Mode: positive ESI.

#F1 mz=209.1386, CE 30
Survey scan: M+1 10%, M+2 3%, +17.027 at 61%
59.0494; 999 C3H7O+ | 103.0755; 819 C5H11O2+ | 89.0601; 531 C4H9O2+ | 133.0860; 190 C6H13O3+ (C3H8O2 lost) | 209.1380; 118 C9H21O5+ precursor | 147.1016; 62 C7H15O3+ (C2H6O2 lost) | 121.0860; 27 | 84.0811; 23
What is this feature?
Likely COCCOCCOCCOCCO (C9H20O5, [M+H]+). Class: Organooxygen compounds. Eluted at 5.3 min.
Chance of each structure for C9H20O5 [M+H]+: COCCOCCOCCOCCO (0.82) | not listed (0.18)

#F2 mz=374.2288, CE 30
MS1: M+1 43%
86.0969; 999 C5H12N+ | 227.1754; 314 C12H23N2O2+ | 199.1807; 280 C11H23N2O+ | 261.1441; 147 C11H21N2O5+ | 84.0812; 130 C5H10N+ | 70.0653; 116 C4H8N+ | 72.0807; 100 C4H10N+ | 148.0604; 95 C5H10NO4+ | 87.1001; 61 | 116.0704; 58 C5H10NO2+
120.0805; 56 C8H10N+ | 129.1021; 50 C6H13N2O+ | 175.1197; 39 | 84.0448; 38 | 330.2184; 37 | 171.1130; 32 | 130.0864; 31 | 69.0700; 30 | 201.1230; 27 | 287.1760; 26
102.0550; 26 | 130.0494; 23
Identity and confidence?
Tentatively Ile-Ile-Glu, CCC(C)C(N)C(=O)NC(C(=O)NC(CCC(=O)O)C(=O)O)C(C)CC or a related isomer (C17H31N3O6, [M+H]+). Eluted at 5.4 min.
Chance of each structure for C17H31N3O6 [M+H]+: Ile-Ile-Glu, CCC(C)C(N)C(=O)NC(C(=O)NC(CCC(=O)O)C(=O)O)C(C)CC (0.16) | Leu-Leu-Glu, CC(C)CC(N)C(=O)NC(CC(C)C)C(=O)NC(CCC(=O)O)C(=O)O (0.10) | Ile-Leu-Glu, CCC(C)C(N)C(=O)NC(CC(C)C)C(=O)NC(CCC(=O)O)C(=O)O (0.07) | Leu-Ile-Glu, CCC(C)C(NC(=O)C(N)CC(C)C)C(=O)NC(CCC(=O)O)C(=O)O (0.05) | not listed (0.62)

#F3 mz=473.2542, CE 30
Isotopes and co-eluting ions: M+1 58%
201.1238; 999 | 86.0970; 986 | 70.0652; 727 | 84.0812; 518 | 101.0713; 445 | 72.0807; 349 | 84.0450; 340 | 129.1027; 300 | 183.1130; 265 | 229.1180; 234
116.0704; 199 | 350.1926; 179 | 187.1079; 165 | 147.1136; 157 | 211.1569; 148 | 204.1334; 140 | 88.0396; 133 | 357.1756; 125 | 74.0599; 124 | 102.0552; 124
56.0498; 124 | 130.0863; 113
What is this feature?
By mass alone: 130.0863 C6H12NO2+, 129.1027 C6H13N2O+, 116.0704 C5H10NO2+, 102.0552 C4H8NO2+, 101.0713 C4H9N2O+, 88.0396 C3H6NO2+, 86.0970 C5H12N+, 84.0812 C5H10N+, 84.0450 C4H6NO+, 74.0599 C3H8NO+, 72.0807 C4H10N+, 70.0652 C4H8N+, 56.0498 C3H6N+. Commonly read as 86.0970 (leucine or isoleucine immonium), 84.0812 (lysine or pipecolate immonium), 84.0450 (glutamate or glutamine fragment), though other structures fit. Eluted at 5.4 min.

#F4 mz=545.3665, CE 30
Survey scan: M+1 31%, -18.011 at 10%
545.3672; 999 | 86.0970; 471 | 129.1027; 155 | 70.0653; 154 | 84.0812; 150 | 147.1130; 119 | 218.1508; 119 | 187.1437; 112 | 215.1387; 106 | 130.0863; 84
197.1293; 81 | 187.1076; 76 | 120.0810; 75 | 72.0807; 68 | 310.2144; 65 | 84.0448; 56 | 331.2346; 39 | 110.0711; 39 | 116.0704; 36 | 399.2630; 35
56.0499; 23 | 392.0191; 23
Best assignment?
By mass alone: 147.1130 C6H15N2O2+, 130.0863 C6H12NO2+, 129.1027 C6H13N2O+, 120.0810 C8H10N+, 116.0704 C5H10NO2+, 110.0711 C5H8N3+, 86.0970 C5H12N+, 84.0812 C5H10N+, 84.0448 C4H6NO+, 72.0807 C4H10N+, 70.0653 C4H8N+. Commonly read as 120.0810 (phenylalanine immonium), 86.0970 (leucine or isoleucine immonium), 84.0812 (lysine or pipecolate immonium), though other structures fit. Eluted at 5.4 min.

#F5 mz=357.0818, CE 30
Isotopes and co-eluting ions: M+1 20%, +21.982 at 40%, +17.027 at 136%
147.0442; 999 C9H7O2+ | 70.0652; 99 | 86.0969; 88 | 72.0809; 85 | 84.0813; 72 | 159.1129; 59 | 119.0493; 56 C8H7O+ | 116.0707; 31 | 244.1669; 30 | 129.1023; 25
187.1082; 24 | 147.1130; 23 | 209.0562; 21 | 294.1469; 20 | 84.0447; 20
Annotation?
Tentative composition C15H17O10+. Another ion of the same compound would help confirm this. Eluted at 5.5 min.

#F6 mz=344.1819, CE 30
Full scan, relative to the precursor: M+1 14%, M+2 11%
70.0652; 999 C4H8N+ | 185.0923; 830 C8H13N2O3+ | 344.1817; 373 C15H26N3O6+ precursor | 213.0872; 344 C9H13N2O4+ | 229.1549; 237 C11H21N2O3+ | 72.0808; 159 C4H10N+ | 86.0969; 151 C5H12N+ | 298.1767; 150 C14H24N3O4+ (CH2O2 lost) | 167.0815; 106 C8H11N2O2+ | 84.0813; 103 C5H10N+
186.1237; 84 C8H16N3O2+ | 116.0708; 75 C5H10NO2+ | 129.1021; 48 C6H13N2O+ | 139.0867; 47 C7H11N2O+ | 211.1079; 44 C10H15N2O3+ | 169.0972; 43 C8H13N2O2+ | 327.1782; 38 | 130.0864; 37 | 262.1399; 34 | 256.0742; 33
147.1131; 33 | 70.0287; 30
Annotation?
Tentatively Asp-Pro-Ile, CCC(C)C(NC(=O)C1CCCN1C(=O)C(N)CC(=O)O)C(=O)O or a related isomer (C15H25N3O6, [M+H]+). Eluted at 5.5 min.
Chance of each structure for C15H25N3O6 [M+H]+: Asp-Pro-Ile, CCC(C)C(NC(=O)C1CCCN1C(=O)C(N)CC(=O)O)C(=O)O (0.25) | Asp-Pro-Leu, CC(C)CC(NC(=O)C1CCCN1C(=O)C(N)CC(=O)O)C(=O)O (0.05) | Asp-Ile-Pro, CCC(C)C(NC(=O)C(N)CC(=O)O)C(=O)N1CCCC1C(=O)O (0.04) | Pro-Asp-Ile, CCC(C)C(NC(=O)C(CC(=O)O)NC(=O)C1CCCN1)C(=O)O (0.03) | not listed (0.63)

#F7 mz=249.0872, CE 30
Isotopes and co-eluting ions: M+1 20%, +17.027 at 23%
188.0707; 999 C11H10NO2+ (CH3NO2 lost) | 249.0860; 511 C12H13N2O4+ precursor | 203.0816; 423 C11H11N2O2+ (CH2O2 lost) | 159.0923; 358 C10H11N2+ (C2H2O4 lost) | 120.0808; 280 C8H10N+ | 146.0601; 266 C9H8NO+ | 86.0969; 265 | 185.0708; 249 C11H9N2O+ (CH2O2 + H2O lost) | 205.0975; 186 C11H13N2O2+ (CO2 lost) | 231.0772; 158 C12H11N2O3+ (H2O lost)
232.0605; 152 C12H10NO4+ (NH3 lost) | 136.0762; 151 C8H10NO+ | 84.0816; 144 | 102.0551; 108 C4H8NO2+ | 110.0713; 98 | 147.0443; 71 C9H7O2+ | 119.0489; 64 C8H7O+ | 72.0807; 56 | 144.0812; 55 C10H10N+ | 129.1024; 54
186.0561; 49 C11H8NO2+ (CH5NO2 lost) | 132.0809; 42 C9H10N+
What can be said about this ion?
Tentatively 2-(carboxyamino)-3-(1H-indol-3-yl)propanoic acid, O=C(O)NC(Cc1c[nH]c2ccccc12)C(=O)O (C12H12N2O4, [M+H]+). Eluted at 5.5 min.
Chance of each structure for C12H12N2O4 [M+H]+: 2-(carboxyamino)-3-(1H-indol-3-yl)propanoic acid, O=C(O)NC(Cc1c[nH]c2ccccc12)C(=O)O (0.61) | not listed (0.39)

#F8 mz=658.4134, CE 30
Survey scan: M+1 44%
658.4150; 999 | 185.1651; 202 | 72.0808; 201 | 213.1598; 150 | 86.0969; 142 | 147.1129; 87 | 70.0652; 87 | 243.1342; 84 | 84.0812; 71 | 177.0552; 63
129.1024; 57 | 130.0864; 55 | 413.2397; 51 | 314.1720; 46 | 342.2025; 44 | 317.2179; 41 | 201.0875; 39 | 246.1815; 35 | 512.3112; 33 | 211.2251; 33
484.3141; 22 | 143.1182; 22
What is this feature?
By mass alone: 147.1129 C6H15N2O2+, 143.1182 C7H15N2O+, 130.0864 C6H12NO2+, 129.1024 C6H13N2O+, 86.0969 C5H12N+, 84.0812 C5H10N+, 72.0808 C4H10N+, 70.0652 C4H8N+. Commonly read as 86.0969 (leucine or isoleucine immonium), 84.0812 (lysine or pipecolate immonium), 70.0652 (proline immonium), though other structures fit. Candidate ion formulas, none certain: C30H56N7O9+, score 0.24. Eluted at 5.5 min.

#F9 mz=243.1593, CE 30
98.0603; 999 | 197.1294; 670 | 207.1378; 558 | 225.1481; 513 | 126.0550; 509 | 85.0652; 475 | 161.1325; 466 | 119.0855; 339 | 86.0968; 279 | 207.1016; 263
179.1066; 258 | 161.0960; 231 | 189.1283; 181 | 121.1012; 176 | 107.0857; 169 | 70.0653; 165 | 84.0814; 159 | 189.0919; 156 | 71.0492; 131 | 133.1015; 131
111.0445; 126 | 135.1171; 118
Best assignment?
Precursor loses H2O to 225.1481, 2 H2O to 207.1378. By mass alone: 135.1171 C10H15+, 121.1012 C9H13+, 111.0445 C6H7O2+, 107.0857 C8H11+, 86.0968 C5H12N+, 85.0652 C5H9O+, 71.0492 C4H7O+, 70.0653 C4H8N+. Commonly read as 86.0968 (leucine or isoleucine immonium), 70.0653 (proline immonium), though other structures fit. The spectrum may be mixed. Eluted at 5.6 min.

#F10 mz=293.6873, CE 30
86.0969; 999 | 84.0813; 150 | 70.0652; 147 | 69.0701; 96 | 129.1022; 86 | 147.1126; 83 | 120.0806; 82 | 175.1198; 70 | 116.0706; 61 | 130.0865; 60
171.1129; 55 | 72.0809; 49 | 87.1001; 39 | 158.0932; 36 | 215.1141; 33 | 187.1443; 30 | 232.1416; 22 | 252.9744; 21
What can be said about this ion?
By mass alone: 86.0969 C5H12N+, 84.0813 C5H10N+, 70.0652 C4H8N+, 69.0701 C5H9+. Commonly read as 86.0969 (leucine or isoleucine immonium), though other structures fit. Eluted at 5.6 min.

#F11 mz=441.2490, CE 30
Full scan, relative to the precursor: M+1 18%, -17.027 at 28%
441.2515; 999 C24H33N4O4+ precursor | 120.0809; 603 C8H10N+ | 147.1129; 342 C6H15N2O2+ | 84.0813; 230 C5H10N+ | 129.1024; 206 C6H13N2O+ | 130.0865; 181 C6H12NO2+ | 70.0652; 146 C4H8N+ | 267.1494; 137 C17H19N2O+ | 86.0969; 123 C5H12N+ | 294.1807; 99 C15H24N3O3+
72.0809; 69 C4H10N+ | 116.0708; 55 C5H10NO2+ | 110.0716; 50 C5H8N3+ | 295.1469; 47 | 213.1247; 45 | 251.1407; 40 | 136.0760; 38 C8H10NO+ | 173.1292; 36 C8H17N2O2+ | 423.1886; 32 | 84.0451; 25 C4H6NO+
102.0552; 24 | 199.1815; 23
Best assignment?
Likely phenylalanylphenylalanyllysine, NCCCCC(NC(=O)C(Cc1ccccc1)NC(=O)C(N)Cc1ccccc1)C(=O)O or a close isomer (C24H32N4O4, [M+H]+). Eluted at 5.6 min.
Chance of each structure for C24H32N4O4 [M+H]+: phenylalanylphenylalanyllysine, NCCCCC(NC(=O)C(Cc1ccccc1)NC(=O)C(N)Cc1ccccc1)C(=O)O (0.76) | not listed (0.24)

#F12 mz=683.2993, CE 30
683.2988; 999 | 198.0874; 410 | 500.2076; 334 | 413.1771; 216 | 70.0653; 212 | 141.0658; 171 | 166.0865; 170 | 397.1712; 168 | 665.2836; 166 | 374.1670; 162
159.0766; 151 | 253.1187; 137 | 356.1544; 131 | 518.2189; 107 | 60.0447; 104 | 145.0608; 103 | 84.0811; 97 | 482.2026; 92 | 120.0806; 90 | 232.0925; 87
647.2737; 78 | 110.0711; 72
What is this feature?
By mass alone: 166.0865 C9H12NO2+, 159.0766 C6H11N2O3+, 145.0608 C5H9N2O3+, 141.0658 C6H9N2O2+, 120.0806 C8H10N+, 110.0711 C5H8N3+, 84.0811 C5H10N+, 70.0653 C4H8N+, 60.0447 C2H6NO+. Commonly read as 120.0806 (phenylalanine immonium), 110.0711 (histidine immonium), 84.0811 (lysine or pipecolate immonium), though other structures fit. Eluted at 5.7 min.

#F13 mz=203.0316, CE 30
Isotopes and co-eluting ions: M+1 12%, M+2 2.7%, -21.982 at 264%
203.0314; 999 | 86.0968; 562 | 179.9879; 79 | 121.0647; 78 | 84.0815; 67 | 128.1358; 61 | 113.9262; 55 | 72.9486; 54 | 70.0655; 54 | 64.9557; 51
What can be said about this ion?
By mass alone: 70.0655 C4H8N+. Eluted at 5.7 min.

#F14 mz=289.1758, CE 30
130.0864; 999 C6H12NO2+ | 84.0813; 192 C5H10N+ | 86.0969; 109 C5H12N+ | 148.0604; 94 C5H10NO4+ | 72.0806; 63 C4H10N+ | 130.0501; 56 C5H8NO3+ | 129.1025; 56 C6H13N2O+ | 70.0652; 52 C4H8N+ | 102.0550; 52 C4H8NO2+ | 271.1048; 42
60.0447; 39 | 84.0450; 37 | 116.0705; 32 | 56.0499; 28 | 229.0969; 26 | 114.0912; 24 | 128.1074; 22 | 79.9739; 21 | 92.0578; 20
What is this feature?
Ion C13H25N2O5+, likely [M+H]+ of C13H24N2O5; structure open. The spectrum may be mixed. Eluted at 5.9 min.

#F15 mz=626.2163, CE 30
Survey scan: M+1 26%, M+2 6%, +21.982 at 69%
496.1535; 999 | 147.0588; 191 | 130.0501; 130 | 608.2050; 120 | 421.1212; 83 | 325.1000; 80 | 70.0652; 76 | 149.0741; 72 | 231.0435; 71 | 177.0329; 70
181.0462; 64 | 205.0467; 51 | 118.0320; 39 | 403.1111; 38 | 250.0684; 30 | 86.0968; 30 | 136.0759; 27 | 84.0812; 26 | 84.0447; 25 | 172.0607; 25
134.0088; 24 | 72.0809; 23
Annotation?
Precursor loses H2O to 608.2050. By mass alone: 130.0501 C5H8NO3+, 70.0652 C4H8N+. Candidate ion formulas, none certain: C31H36N3O9S+, score 0.39. Eluted at 6.0 min.

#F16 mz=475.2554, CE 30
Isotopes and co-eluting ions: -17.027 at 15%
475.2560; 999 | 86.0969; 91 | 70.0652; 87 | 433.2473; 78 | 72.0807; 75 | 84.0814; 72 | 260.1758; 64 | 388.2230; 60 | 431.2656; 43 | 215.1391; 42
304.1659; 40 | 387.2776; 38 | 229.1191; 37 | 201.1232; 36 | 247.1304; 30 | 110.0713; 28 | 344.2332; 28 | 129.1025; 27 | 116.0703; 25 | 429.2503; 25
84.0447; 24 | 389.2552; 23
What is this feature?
Precursor loses CO2 to 431.2656, CH2O2 to 429.2503, C3H2O3 to 389.2552. By mass alone: 129.1025 C6H13N2O+, 116.0703 C5H10NO2+, 110.0713 C5H8N3+, 86.0969 C5H12N+, 84.0814 C5H10N+, 84.0447 C4H6NO+, 72.0807 C4H10N+, 70.0652 C4H8N+. Commonly read as 110.0713 (histidine immonium), 86.0969 (leucine or isoleucine immonium), 84.0814 (lysine or pipecolate immonium), though other structures fit. Candidate ion formulas, none certain: C24H35N4O6+, score 0.49. Eluted at 6.0 min.

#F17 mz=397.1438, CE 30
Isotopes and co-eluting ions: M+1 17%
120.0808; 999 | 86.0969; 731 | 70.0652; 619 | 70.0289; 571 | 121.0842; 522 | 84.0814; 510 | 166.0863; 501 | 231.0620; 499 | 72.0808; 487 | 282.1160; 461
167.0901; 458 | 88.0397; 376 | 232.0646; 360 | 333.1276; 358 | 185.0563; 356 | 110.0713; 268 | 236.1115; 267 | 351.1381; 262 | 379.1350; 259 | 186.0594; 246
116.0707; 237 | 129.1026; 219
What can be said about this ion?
Tentatively Asp-Asp-Phe, NC(CC(=O)O)C(=O)NC(CC(=O)O)C(=O)NC(Cc1ccccc1)C(=O)O or a related isomer (C17H21N3O8, [M+H]+). The selected precursor is its M+1 isotope peak. Eluted at 6.0 min.

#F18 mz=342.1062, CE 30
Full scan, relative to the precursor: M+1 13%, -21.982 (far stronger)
342.1062; 999 C15H17N3NaO5+ precursor | 227.0795; 153 C11H12N2NaO2+ | 70.0651; 146 C4H8N+ | 297.1926; 139 | 86.0970; 121 C5H12N+ | 156.0268; 111 C4H7NNaO4+ | 84.0812; 101 C5H10N+ | 72.0807; 82 C4H10N+ | 116.0705; 66 C5H10NO2+ | 114.0664; 60 C4H8N3O+
120.0806; 53 C8H10N+ | 181.0735; 53 C10H10N2Na+ | 229.1293; 47 | 296.2088; 46 | 227.1503; 45 | 129.1024; 42 C6H13N2O+ | 229.1544; 40 | 181.1451; 38 | 98.0714; 37 C4H8N3+ | 297.0842; 33 C14H14N2NaO4+ (CH3NO lost)
70.0286; 32 C3H4NO+ | 130.0863; 30 C6H12NO2+
What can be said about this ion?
Tentatively NC(CC(=O)NC(Cc1c[nH]c2ccccc12)C(=O)O)C(=O)O or a related isomer (C15H17N3O5, [M+Na]+). Class: Carboxylic acids and derivatives. Another ion of the same compound would help confirm this. Eluted at 6.2 min.

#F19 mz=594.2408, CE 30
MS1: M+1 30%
231.0977; 999 C9H15N2O5+ | 70.0652; 576 C4H8N+ | 235.1076; 257 C12H15N2O3+ | 594.2458; 150 C26H36N5O11+ precursor | 120.0807; 125 C8H10N+ | 364.1521; 120 C19H24O7+• | 332.1461; 117 C13H22N3O7+ | 84.0812; 80 C5H10N+ | 576.2295; 77 C26H34N5O10+ (H2O lost) | 86.0967; 72 C5H12N+
263.1024; 67 C13H15N2O4+ | 129.1018; 49 C6H13N2O+ | 72.0807; 45 C4H10N+ | 74.0602; 36 | 84.0448; 31 | 136.0760; 27 | 110.0711; 26 | 201.1232; 26 | 116.0699; 26 | 218.0823; 24
572.9484; 23 | 130.0865; 21
What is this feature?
Ion C26H36N5O11+, likely [M+H]+ of C26H35N5O11; structure open. Eluted at 6.3 min.
Chance of each structure for C26H35N5O11 [M+H]+: CC(O)C(NC(=O)C(N)CC(=O)O)C(=O)NC(Cc1ccccc1)C(=O)N1CCCC1C(=O)NC(CC(=O)O)C(=O)O (0.21) | CC(O)C(NC(=O)C(CC(=O)O)NC(=O)C(N)Cc1ccccc1)C(=O)NC(CC(=O)O)C(=O)N1CCCC1C(=O)O (in silico) (0.11) | not listed (0.68)

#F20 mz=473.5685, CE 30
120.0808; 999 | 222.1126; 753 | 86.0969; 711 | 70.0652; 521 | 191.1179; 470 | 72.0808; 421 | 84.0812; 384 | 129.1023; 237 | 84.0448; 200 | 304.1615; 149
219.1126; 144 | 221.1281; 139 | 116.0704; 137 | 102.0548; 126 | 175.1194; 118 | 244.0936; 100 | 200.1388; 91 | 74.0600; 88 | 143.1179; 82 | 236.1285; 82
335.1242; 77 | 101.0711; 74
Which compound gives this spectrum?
By mass alone: 143.1179 C7H15N2O+, 129.1023 C6H13N2O+, 120.0808 C8H10N+, 116.0704 C5H10NO2+, 102.0548 C4H8NO2+, 101.0711 C4H9N2O+, 86.0969 C5H12N+, 84.0812 C5H10N+, 84.0448 C4H6NO+, 74.0600 C3H8NO+, 72.0808 C4H10N+, 70.0652 C4H8N+. Commonly read as 120.0808 (phenylalanine immonium), 86.0969 (leucine or isoleucine immonium), 84.0812 (lysine or pipecolate immonium), though other structures fit. The spectrum may be mixed. Eluted at 6.4 min.

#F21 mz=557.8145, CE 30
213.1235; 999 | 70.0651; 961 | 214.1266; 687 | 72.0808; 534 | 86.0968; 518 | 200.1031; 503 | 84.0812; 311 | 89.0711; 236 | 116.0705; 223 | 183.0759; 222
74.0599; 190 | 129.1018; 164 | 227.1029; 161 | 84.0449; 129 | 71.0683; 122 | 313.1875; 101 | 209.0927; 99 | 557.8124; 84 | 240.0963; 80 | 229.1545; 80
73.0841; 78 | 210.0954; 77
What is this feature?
By mass alone: 116.0705 C5H10NO2+, 89.0711 C3H9N2O+, 86.0968 C5H12N+, 84.0812 C5H10N+, 84.0449 C4H6NO+, 74.0599 C3H8NO+, 72.0808 C4H10N+, 70.0651 C4H8N+. Commonly read as 86.0968 (leucine or isoleucine immonium), 84.0812 (lysine or pipecolate immonium), 70.0651 (proline immonium), though other structures fit. The spectrum may be mixed. Eluted at 6.4 min.

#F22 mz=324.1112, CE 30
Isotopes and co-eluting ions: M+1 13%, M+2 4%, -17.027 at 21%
227.1279; 999 C12H19O4+ (H3NO3S lost) | 209.1171; 296 | 85.0653; 201 C5H9O+ | 191.1070; 181 | 72.0808; 137 | 131.0855; 102 C10H11+ | 149.0963; 92 C10H13O+ | 211.1055; 91 | 84.0812; 79 | 86.0968; 74
129.1020; 70 | 167.1065; 68 C10H15O2+ | 163.1118; 53 C11H15O+ | 70.0650; 48 | 145.1010; 33 | 227.1020; 28 | 227.1541; 27 | 130.0861; 23 | 165.0913; 23 | 120.0811; 22
116.0707; 22 | 111.0438; 20
What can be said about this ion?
Tentatively Sulfo jasmonate, O=C(O)CC1CCC(=O)C1CC=CCCOS(=O)(=O)O (C12H18O7S, [M+NH4]+). Eluted at 6.5 min.
Chance of each structure for C12H18O7S [M+NH4]+: Sulfo jasmonate, O=C(O)CC1CCC(=O)C1CC=CCCOS(=O)(=O)O (0.65) | CC(C=CCC1C(=O)CCC1CC(=O)O)OS(=O)(=O)O (0.10) | not listed (0.25)

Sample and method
Mass spectrometer: Thermo Q Exactive Orbitrap
This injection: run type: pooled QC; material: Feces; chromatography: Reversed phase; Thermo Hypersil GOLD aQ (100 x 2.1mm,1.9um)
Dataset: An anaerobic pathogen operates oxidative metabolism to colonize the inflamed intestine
